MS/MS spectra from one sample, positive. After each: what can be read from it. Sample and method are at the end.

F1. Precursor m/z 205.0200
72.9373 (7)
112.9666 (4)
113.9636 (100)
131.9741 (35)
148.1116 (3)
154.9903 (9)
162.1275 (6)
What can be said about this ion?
Reads as inorganic or metal-containing ion. Confidence 0.80. Observed at 7.9 min.

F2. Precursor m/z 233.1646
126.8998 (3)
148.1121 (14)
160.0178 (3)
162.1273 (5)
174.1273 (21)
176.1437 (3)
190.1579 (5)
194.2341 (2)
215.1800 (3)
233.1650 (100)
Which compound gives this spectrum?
C14H21N2O+; most likely C14H20N2O as [M+H]+. No structure assigned. Confidence 0.79. Observed at 7.9 min.
Peaks: m/z 233.1650 C14H21N2O+ precursor | m/z 176.1437 C12H18N+ loss of C2H3NO | m/z 174.1273 C12H16N+ loss of C2H5NO | m/z 162.1273 C11H16N+ loss of C3H5NO | m/z 148.1121 C10H14N+ loss of C4H7NO

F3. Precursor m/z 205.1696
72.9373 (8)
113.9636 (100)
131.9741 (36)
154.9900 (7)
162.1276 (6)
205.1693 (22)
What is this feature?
Tentative composition C13H21N2+. This spectrum alone may not be enough to confirm it. Some main peaks are unassigned, so the spectrum may be mixed. Observed at 7.9 min.

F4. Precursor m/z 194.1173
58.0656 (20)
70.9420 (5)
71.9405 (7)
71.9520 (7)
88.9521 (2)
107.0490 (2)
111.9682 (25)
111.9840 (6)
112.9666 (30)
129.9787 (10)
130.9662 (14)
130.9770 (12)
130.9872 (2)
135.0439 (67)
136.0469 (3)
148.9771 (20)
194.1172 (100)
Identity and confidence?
C11H16NO2+; most likely C11H16NO2 as [M]+. No structure assigned. Observed at 8.0 min.

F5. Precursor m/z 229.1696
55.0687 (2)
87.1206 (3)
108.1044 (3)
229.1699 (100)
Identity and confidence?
Tentative composition C15H21N2+. This scan alone may not settle the call. Observed at 8.0 min.

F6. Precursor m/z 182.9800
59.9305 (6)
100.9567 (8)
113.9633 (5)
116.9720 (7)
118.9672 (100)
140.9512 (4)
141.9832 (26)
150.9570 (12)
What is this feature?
Reads as inorganic or metal-containing ion. Confidence 0.80. Observed at 8.0 min.

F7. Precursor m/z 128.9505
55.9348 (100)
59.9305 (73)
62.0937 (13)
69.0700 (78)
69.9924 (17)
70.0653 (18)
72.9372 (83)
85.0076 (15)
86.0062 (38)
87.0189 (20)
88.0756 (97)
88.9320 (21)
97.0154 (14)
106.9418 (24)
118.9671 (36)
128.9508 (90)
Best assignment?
Reads as iron adduct ion (FeC2H3NO2+). This scan alone may not settle the call. Confidence 0.95. Observed at 8.0 min.

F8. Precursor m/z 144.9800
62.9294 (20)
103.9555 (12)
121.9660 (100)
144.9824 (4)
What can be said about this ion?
Reads as inorganic or metal-containing ion. This scan alone may not settle the call. Confidence 0.78. Observed at 8.0 min.

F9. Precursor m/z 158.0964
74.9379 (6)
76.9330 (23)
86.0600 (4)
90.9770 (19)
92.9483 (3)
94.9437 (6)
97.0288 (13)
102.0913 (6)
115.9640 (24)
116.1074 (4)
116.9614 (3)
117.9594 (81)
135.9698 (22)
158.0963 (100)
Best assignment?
Reads as inorganic or metal-containing ion. Confidence 0.80. Observed at 8.0 min.

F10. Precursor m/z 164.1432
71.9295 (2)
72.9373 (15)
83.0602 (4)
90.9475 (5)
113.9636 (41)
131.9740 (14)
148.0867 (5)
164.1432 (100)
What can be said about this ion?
Reads as inorganic or metal-containing ion. Confidence 0.80. Observed at 8.0 min.

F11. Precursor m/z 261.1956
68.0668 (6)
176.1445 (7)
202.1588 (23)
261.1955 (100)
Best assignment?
C16H25N2O+; most likely C16H24N2O as [M+H]+. No structure assigned. Confidence 0.81. Observed at 8.0 min.
Peaks: m/z 261.1955 C16H25N2O+ precursor | m/z 202.1588 C14H20N+ loss of C2H5NO

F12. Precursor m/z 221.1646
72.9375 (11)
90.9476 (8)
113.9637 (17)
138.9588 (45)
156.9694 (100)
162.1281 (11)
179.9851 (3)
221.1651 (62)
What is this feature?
Reads as inorganic or metal-containing ion. Confidence 0.80. Observed at 8.1 min.

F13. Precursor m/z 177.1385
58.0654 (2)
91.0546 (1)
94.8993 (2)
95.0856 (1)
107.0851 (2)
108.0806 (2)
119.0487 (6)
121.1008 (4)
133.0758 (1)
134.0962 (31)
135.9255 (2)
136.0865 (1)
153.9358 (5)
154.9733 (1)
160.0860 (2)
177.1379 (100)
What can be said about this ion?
C11H17N2+; most likely C11H16N2 as [M+H]+. No structure assigned. Confidence 0.86. Observed at 8.1 min.
Ranked candidates for C11H16N2 [M+H]+: 1-(3-Methylphenyl)piperazine, Cc1cccc(N2CCNCC2)c1 (0.20) | 1-(4-methylphenyl)piperazine, Cc1ccc(N2CCNCC2)cc1 (0.05) | Ortho-Methylphenylpiperazine, Cc1ccccc1N1CCNCC1 (0.03) | 1-methyl-3-phenylpiperazine, CN1CCNC(c2ccccc2)C1 (0.03) | not listed (0.69)
Peaks: m/z 177.1379 C11H17N2+ precursor | m/z 134.0962 C9H12N+ loss of C2H5N | m/z 121.1008 C9H13+ loss of C2H4N2 | m/z 108.0806 C7H10N+ loss of C4H7N | m/z 107.0851 C8H11+ loss of C3H6N2 | m/z 95.0856 C7H11+ loss of C4H6N2 | m/z 58.0654 C3H8N+ loss of C8H9N

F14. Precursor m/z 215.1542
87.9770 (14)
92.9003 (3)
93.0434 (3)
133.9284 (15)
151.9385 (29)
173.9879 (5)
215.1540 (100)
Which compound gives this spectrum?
Reads as inorganic or metal-containing ion. Confidence 0.80. Observed at 8.1 min.

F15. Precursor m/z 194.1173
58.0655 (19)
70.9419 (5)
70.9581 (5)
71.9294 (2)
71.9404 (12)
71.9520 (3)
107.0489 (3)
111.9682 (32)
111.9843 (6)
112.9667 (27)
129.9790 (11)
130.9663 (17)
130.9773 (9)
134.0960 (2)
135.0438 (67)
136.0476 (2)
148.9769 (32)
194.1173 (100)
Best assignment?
C11H16NO2+; most likely C11H16NO2 as [M]+. No structure assigned. Observed at 8.1 min.

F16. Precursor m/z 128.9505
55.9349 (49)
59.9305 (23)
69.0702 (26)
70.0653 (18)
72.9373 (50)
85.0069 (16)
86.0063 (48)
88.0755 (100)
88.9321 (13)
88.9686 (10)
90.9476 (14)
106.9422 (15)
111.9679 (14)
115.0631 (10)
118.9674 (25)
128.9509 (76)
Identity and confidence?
Reads as iron adduct ion (FeC2H3NO2+). This scan alone may not settle the call. Confidence 0.95. Observed at 8.1 min.

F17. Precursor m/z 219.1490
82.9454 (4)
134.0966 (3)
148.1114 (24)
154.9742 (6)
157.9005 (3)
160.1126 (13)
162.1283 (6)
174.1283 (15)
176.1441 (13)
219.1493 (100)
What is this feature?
C13H19N2O+; most likely C13H18N2O as [M+H]+. No structure assigned. Confidence 0.84. Observed at 8.2 min.
Peaks: m/z 219.1493 C13H19N2O+ precursor | m/z 176.1441 C12H18N+ loss of HNCO | m/z 174.1283 C12H16N+ loss of CH3NO | m/z 162.1283 C11H16N+ loss of C2H3NO | m/z 160.1126 C11H14N+ loss of C2H5NO | m/z 148.1114 C10H14N+ loss of C3H5NO | m/z 134.0966 C9H12N+ loss of C4H7NO

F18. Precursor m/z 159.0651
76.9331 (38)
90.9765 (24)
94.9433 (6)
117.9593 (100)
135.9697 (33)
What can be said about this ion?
Reads as inorganic or metal-containing ion. Confidence 0.80. Observed at 8.2 min.

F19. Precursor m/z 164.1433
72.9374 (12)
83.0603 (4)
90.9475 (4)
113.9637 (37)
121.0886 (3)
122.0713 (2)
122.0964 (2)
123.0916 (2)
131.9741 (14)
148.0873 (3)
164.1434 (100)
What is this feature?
Reads as inorganic or metal-containing ion. This scan alone may not settle the call. Confidence 0.78. Observed at 8.2 min.

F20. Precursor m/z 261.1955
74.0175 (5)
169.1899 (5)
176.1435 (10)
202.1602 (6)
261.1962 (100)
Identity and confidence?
Tentative composition C16H25N2O+. Observed at 8.2 min.

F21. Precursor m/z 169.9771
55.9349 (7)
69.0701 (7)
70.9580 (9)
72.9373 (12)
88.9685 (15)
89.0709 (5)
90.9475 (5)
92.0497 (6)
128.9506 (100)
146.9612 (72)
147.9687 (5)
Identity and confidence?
Reads as inorganic or metal-containing ion. Confidence 0.80. Observed at 8.3 min.

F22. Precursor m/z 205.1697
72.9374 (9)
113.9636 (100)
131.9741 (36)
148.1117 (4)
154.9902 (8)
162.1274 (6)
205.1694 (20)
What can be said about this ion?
Tentative composition C13H21N2+. This spectrum alone may not be enough to confirm it. Some main peaks are unassigned, so the spectrum may be mixed. Observed at 8.3 min.

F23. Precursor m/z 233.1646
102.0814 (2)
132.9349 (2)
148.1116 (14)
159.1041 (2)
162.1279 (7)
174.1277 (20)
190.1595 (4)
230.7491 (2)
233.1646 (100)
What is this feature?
C14H21N2O+; most likely C14H20N2O as [M+H]+. No structure assigned. Confidence 0.79. Observed at 8.3 min.
Peaks: m/z 233.1646 C14H21N2O+ precursor | m/z 190.1595 C13H20N+ loss of HNCO | m/z 174.1277 C12H16N+ loss of C2H5NO | m/z 162.1279 C11H16N+ loss of C3H5NO | m/z 159.1041 C11H13N+• | m/z 148.1116 C10H14N+ loss of C4H7NO

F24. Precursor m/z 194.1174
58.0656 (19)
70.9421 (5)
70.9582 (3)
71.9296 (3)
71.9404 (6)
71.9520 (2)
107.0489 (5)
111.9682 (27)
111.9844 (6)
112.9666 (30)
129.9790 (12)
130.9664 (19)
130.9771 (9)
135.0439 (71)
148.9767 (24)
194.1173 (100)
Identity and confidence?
C11H16NO2+; most likely C11H16NO2 as [M]+. No structure assigned. Observed at 8.3 min.

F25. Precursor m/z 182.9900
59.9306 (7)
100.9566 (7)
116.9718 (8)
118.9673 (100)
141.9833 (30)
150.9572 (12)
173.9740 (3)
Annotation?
Reads as inorganic or metal-containing ion. Confidence 0.80. Observed at 8.3 min.

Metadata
Sample origin: Rattus norvegicus
Mass spectrometer: Q Exactive
Method: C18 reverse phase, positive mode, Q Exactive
Material: cecum
Setting: site NY
Extract: 50% MeOH
Title: CMI - SEED - Cecum Metabolomics
Repository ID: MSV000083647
